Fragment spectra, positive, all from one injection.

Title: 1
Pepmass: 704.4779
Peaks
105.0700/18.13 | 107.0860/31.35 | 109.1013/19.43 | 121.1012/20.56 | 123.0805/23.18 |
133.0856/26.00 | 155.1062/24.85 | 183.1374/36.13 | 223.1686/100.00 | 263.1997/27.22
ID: Fragments with one fitting formula: 109.1013 C8H13+, 107.0860 C8H11+, 105.0700 C8H9+. No confident formula. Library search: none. RT 19.0 min.

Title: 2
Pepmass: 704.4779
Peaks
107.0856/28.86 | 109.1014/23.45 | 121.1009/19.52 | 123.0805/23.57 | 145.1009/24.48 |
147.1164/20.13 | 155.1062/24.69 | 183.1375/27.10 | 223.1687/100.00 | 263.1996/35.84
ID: Fragments with one fitting formula: 109.1014 C8H13+, 107.0856 C8H11+. No confident formula. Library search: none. RT 19.0 min.

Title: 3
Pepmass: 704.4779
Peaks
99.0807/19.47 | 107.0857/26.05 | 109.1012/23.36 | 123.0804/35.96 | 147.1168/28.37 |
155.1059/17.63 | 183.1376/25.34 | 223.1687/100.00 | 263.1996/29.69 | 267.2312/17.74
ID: Fragments with one fitting formula: 109.1012 C8H13+, 107.0857 C8H11+, 99.0807 C6H11O+. No confident formula. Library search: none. RT 19.0 min.

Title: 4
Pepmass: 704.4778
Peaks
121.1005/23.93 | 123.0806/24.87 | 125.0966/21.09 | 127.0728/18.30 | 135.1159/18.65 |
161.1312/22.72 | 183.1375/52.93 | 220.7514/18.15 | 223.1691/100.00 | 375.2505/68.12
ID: Fragments with one fitting formula: 125.0966 C8H13O+. No confident formula. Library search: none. RT 19.0 min.

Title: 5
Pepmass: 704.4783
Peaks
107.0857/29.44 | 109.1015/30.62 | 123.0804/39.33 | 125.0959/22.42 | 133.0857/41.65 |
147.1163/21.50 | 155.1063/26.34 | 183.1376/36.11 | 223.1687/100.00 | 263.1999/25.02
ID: Fragments with one fitting formula: 109.1015 C8H13+, 107.0857 C8H11+. No confident formula. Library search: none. RT 19.0 min.

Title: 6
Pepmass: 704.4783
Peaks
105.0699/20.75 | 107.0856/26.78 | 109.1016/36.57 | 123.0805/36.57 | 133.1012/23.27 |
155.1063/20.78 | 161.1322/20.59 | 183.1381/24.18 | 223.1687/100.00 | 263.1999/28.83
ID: Fragments with one fitting formula: 109.1016 C8H13+, 107.0856 C8H11+, 105.0699 C8H9+. No confident formula. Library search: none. RT 19.0 min.

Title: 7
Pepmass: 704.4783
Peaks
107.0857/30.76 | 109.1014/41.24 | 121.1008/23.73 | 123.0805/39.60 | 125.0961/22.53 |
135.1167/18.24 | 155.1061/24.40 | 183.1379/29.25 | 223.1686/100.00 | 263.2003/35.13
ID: Fragments with one fitting formula: 109.1014 C8H13+, 107.0857 C8H11+. No confident formula. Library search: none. RT 19.0 min.

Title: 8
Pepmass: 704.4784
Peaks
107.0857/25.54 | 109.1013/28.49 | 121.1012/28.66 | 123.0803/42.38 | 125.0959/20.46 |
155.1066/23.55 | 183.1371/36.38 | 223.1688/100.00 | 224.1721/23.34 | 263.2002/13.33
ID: Fragments with one fitting formula: 109.1013 C8H13+, 107.0857 C8H11+. No confident formula. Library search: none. RT 19.0 min.

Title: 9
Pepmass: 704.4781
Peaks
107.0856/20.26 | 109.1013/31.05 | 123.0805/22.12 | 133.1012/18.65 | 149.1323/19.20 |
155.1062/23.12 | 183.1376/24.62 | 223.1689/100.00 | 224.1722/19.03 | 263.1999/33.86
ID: Fragments with one fitting formula: 109.1013 C8H13+, 107.0856 C8H11+. No confident formula. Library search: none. RT 19.1 min.

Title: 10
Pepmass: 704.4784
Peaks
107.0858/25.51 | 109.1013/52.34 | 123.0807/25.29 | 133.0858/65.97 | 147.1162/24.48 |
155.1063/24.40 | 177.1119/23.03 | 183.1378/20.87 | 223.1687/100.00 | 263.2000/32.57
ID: Fragments with one fitting formula: 109.1013 C8H13+, 107.0858 C8H11+. No confident formula. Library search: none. RT 19.1 min.

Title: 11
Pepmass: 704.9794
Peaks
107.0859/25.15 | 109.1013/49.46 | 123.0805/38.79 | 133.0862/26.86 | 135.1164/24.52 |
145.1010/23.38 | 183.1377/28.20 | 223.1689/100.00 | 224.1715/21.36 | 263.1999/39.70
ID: Fragments with one fitting formula: 109.1013 C8H13+, 107.0859 C8H11+. No confident formula. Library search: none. RT 19.1 min.

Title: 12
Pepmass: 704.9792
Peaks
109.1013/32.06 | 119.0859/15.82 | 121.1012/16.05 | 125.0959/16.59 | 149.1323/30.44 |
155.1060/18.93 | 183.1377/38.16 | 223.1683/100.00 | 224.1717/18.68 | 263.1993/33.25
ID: Fragments with one fitting formula: 119.0859 C9H11+, 109.1013 C8H13+. No confident formula. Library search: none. RT 19.1 min.

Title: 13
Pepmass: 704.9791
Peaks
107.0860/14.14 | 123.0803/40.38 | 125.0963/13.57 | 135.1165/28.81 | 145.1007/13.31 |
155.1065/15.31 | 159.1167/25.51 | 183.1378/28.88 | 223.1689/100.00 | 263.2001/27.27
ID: Fragments with one fitting formula: 107.0860 C8H11+. No confident formula. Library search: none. RT 19.1 min.

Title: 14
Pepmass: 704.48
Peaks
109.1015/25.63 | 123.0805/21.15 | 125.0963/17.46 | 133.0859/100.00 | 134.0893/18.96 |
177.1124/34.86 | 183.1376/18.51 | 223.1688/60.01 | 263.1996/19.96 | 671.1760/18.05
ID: Fragments with one fitting formula: 109.1015 C8H13+. No confident formula. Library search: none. RT 19.1 min.

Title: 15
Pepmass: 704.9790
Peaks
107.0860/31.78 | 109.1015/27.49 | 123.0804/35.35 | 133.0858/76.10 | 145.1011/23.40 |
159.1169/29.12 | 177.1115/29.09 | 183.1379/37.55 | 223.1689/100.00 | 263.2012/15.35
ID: Fragments with one fitting formula: 159.1169 C12H15+, 109.1015 C8H13+, 107.0860 C8H11+. No confident formula. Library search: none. RT 19.1 min.

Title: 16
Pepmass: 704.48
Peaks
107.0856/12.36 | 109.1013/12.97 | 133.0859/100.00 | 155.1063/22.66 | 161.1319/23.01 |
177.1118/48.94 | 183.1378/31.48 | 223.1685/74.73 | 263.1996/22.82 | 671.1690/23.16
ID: Fragments with one fitting formula: 109.1013 C8H13+, 107.0856 C8H11+. No confident formula. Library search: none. RT 19.2 min.

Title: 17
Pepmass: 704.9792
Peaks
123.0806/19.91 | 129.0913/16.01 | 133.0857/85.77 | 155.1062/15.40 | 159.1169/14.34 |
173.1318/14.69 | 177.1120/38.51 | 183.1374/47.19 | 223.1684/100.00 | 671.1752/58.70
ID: Fragments with one fitting formula: 159.1169 C12H15+, 129.0913 C7H13O2+. No confident formula. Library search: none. RT 19.2 min.

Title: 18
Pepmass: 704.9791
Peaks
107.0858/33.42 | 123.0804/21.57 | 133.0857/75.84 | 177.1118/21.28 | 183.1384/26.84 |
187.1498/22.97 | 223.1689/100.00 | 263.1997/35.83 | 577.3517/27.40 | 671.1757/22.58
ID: Fragments with one fitting formula: 107.0858 C8H11+. No confident formula. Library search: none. RT 19.2 min.

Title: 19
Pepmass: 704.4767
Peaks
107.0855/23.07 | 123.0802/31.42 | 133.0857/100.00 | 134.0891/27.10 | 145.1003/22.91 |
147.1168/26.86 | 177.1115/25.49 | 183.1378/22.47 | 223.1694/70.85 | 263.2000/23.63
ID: Fragments with one fitting formula: 107.0855 C8H11+. No confident formula. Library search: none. RT 20.8 min.

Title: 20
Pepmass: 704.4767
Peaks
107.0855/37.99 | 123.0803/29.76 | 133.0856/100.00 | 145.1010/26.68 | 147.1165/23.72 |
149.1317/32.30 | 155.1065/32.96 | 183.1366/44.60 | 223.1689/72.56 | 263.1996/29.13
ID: Fragments with one fitting formula: 107.0855 C8H11+. No confident formula. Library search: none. RT 20.9 min.

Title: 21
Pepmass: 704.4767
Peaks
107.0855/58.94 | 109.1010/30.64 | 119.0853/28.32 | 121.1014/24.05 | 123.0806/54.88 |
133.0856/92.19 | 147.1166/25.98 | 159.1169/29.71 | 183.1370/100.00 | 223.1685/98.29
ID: Fragments with one fitting formula: 159.1169 C12H15+, 119.0853 C9H11+, 109.1010 C8H13+, 107.0855 C8H11+. No confident formula. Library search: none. RT 20.9 min.

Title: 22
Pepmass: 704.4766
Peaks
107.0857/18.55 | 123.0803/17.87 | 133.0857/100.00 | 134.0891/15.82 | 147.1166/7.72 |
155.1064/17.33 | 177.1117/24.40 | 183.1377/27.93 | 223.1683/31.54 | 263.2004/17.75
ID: Fragments with one fitting formula: 107.0857 C8H11+. No confident formula. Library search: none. RT 20.9 min.

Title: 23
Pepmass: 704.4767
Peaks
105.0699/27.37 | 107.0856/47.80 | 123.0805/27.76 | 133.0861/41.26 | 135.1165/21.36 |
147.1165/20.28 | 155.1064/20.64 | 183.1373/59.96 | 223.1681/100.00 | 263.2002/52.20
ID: Fragments with one fitting formula: 107.0856 C8H11+, 105.0699 C8H9+. No confident formula. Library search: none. RT 20.9 min.

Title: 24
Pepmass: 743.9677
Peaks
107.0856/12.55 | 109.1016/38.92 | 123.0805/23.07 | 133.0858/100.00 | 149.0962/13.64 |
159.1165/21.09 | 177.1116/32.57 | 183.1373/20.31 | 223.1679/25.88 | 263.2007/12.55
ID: Fragments with one fitting formula: 109.1016 C8H13+, 107.0856 C8H11+. No confident formula. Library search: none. RT 21.3 min.

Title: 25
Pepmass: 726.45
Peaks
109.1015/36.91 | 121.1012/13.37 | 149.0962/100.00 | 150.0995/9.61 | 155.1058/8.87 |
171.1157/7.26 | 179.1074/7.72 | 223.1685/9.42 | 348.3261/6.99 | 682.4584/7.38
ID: Fragments with one fitting formula: 109.1015 C8H13+. No confident formula. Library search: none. RT 21.3 min.

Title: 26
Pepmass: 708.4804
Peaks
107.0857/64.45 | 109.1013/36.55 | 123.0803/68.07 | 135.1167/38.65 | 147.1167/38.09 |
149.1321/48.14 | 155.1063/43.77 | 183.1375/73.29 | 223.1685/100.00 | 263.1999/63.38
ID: Fragments with one fitting formula: 109.1013 C8H13+, 107.0857 C8H11+. No confident formula. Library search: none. RT 21.4 min.

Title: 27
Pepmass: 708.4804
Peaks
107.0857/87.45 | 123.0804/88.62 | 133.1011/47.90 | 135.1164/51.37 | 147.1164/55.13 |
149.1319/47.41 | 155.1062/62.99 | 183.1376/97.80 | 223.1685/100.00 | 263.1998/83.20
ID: Fragments with one fitting formula: 107.0857 C8H11+. No confident formula. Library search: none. RT 21.4 min.

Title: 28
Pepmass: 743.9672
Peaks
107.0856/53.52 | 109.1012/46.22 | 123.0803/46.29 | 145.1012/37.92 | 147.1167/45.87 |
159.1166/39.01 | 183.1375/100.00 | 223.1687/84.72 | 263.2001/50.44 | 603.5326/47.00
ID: Fragments with one fitting formula: 109.1012 C8H13+, 107.0856 C8H11+. No confident formula. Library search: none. RT 21.4 min.

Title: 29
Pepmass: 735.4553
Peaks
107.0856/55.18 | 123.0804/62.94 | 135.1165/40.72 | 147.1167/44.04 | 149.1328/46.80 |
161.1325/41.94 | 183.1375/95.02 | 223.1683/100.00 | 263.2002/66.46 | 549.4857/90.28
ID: Fragments with one fitting formula: 107.0856 C8H11+. No confident formula. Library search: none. RT 21.4 min.

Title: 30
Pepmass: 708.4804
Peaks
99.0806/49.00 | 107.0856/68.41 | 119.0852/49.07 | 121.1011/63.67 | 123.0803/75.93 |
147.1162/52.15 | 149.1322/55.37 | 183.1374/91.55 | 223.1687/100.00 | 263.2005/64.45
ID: Fragments with one fitting formula: 107.0856 C8H11+. No confident formula. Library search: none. RT 21.4 min.

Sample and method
Species: Theonella swinhoei
Mass spectrometer: Q Exactive
Preparation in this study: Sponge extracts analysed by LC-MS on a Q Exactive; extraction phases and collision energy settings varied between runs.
Dataset: Theonella swinhoei (white chemotype)
MassIVE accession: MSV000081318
